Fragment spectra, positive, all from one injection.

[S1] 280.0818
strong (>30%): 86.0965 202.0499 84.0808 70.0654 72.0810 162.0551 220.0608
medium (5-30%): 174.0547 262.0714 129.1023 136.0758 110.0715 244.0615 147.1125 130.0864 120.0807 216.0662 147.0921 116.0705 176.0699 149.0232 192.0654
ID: Best ion formula, uncertain: C13H14NO6+. Estimated probability 0.65. Eluted at 1.4 min.
Fragment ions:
262.0714 C13H12NO5+ (H2O lost)
244.0615 C13H10NO4+ (2 H2O lost)
220.0608 C11H10NO4+ (C2H4O2 lost)
216.0662 C12H10NO3+ (CH2O2 + H2O lost)
202.0499 C11H8NO3+ (C2H6O3 lost)
192.0654 C10H10NO3+ (C3H4O3 lost)
176.0699 C10H10NO2+
174.0547 C10H8NO2+
162.0551 C9H8NO2+
149.0232 C8H5O3+
136.0758 C8H10NO+
120.0807 C8H10N+
116.0705 C5H10NO2+
84.0808 C5H10N+
70.0654 C4H8N+

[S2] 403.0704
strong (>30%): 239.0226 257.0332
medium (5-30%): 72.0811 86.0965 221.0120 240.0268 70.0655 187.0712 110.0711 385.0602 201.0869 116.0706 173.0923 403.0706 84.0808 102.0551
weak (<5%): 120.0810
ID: Tentative formulas, best first: C17H15N4O6S+ (score 0.54, explains 95%). The first would be C17H14N4O6S as [M+H]+. If C17H15N4O6S+: peaks explained: 385.0602 C17H13N4O5S+, 239.0226 C8H7N4O3S+, 120.0810 C8H10N+, 110.0711 C5H8N3+, 102.0551 C4H8NO2+, 70.0655 C4H8N+. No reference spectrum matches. Eluted at 1.3 min.

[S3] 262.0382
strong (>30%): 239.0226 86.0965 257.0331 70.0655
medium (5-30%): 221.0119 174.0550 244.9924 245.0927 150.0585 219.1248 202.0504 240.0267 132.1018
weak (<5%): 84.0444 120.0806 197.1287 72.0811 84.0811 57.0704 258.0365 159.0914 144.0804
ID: Low-mass fragments fit 70.0655 C4H8N+. Possible markers: 70.0655 (proline immonium). No confident formula. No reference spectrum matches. Eluted at 1.2 min.

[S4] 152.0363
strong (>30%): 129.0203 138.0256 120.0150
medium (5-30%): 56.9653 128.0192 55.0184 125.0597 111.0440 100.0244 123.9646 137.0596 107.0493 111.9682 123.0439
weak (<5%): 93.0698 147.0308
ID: Low-mass fragments fit 55.0184 C3H3O+. No confident formula. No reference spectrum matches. Eluted at 1.3 min.

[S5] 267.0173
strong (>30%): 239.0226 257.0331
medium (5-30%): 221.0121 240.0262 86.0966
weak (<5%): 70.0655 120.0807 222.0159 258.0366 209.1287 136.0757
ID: Precursor loses CO to 239.0226, CH2O2 to 221.0121. No confident formula. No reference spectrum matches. Eluted at 1.2 min.

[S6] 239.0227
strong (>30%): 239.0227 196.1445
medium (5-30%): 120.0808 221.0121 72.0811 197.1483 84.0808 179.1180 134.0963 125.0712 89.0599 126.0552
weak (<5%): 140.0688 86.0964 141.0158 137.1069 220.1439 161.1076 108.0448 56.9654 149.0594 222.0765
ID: Precursor loses H2O to 221.0121. Low-mass fragments fit 108.0448 C6H6NO+, 89.0599 C4H9O2+. Possible markers: 89.0599 (polyethylene glycol unit). No confident formula. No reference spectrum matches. Eluted at 1.2 min.

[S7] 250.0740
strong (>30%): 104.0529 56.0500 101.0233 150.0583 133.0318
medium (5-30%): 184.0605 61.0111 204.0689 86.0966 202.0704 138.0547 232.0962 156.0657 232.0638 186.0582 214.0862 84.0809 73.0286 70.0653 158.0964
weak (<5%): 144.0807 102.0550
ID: [M+H]+ of C9H15NO5S, probably N-succinyl methionine, CSCCC(NC(=O)CCC(=O)O)C(=O)O. Estimated probability 0.75. Eluted at 1.2 min.
Fragment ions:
232.0638 C9H14NO4S+ (H2O lost)
204.0689 C8H14NO3S+ (CH2O2 lost)
202.0704 C8H12NO5+ (CH4S lost)
186.0582 C8H12NO2S+ (CH2O2 + H2O lost)
184.0605 C8H10NO4+ (CH6OS lost)
156.0657 C7H10NO3+ (C2H6O2S lost)
150.0583 C5H12NO2S+
138.0547 C7H8NO2+
133.0318 C5H9O2S+
104.0529 C4H10NS+
102.0550 C4H8NO2+
101.0233 C4H5O3+
86.0966 C5H12N+
84.0809 C5H10N+
73.0286 C3H5O2+
70.0653 C4H8N+
61.0111 C2H5S+
56.0500 C3H6N+
Possible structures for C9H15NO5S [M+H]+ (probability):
N-succinyl methionine, CSCCC(NC(=O)CCC(=O)O)C(=O)O (75%)
not listed (25%)

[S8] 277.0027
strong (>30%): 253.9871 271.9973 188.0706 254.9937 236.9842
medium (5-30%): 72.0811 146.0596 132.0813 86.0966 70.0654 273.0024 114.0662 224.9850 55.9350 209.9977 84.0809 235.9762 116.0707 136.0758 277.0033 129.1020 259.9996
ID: Low-mass fragments fit 72.0811 C4H10N+, 70.0654 C4H8N+. Possible markers: 70.0654 (proline immonium). No confident formula. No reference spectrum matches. Eluted at 1.3 min.

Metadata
Sample origin: Mus musculus
Mass spectrometer: Q Exactive
Preparation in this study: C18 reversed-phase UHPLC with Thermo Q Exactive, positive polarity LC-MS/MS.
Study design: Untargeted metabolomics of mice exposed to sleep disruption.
Treatment: sleep disruption (group not specified)
Method: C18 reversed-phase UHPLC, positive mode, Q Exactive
Strain: C57BL/6N
Dataset: ONR MouseStudy
Accession: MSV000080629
